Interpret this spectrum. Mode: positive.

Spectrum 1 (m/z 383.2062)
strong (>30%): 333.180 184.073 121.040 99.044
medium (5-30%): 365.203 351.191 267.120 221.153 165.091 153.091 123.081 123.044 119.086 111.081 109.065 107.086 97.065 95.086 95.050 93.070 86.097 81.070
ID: Mass differences fit C6H10O5 to 221.153. By mass alone: 119.086 C9H11+, 111.081 C7H11O+, 109.065 C7H9O+, 107.086 C8H11+, 99.044 C5H7O2+, 97.065 C6H9O+, 95.086 C7H11+, 95.050 C6H7O+, 93.070 C7H9+, 86.097 C5H12N+, 81.070 C6H9+. No formula scored well. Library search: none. Elutes at 183 s.

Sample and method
Listed for the study as a whole: Homo sapiens, environmental samples
MS platform: Orbitrap (Q-Exactive)
Preparation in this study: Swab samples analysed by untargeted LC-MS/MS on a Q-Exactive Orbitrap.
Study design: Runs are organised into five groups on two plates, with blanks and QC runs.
Material: swab
Repository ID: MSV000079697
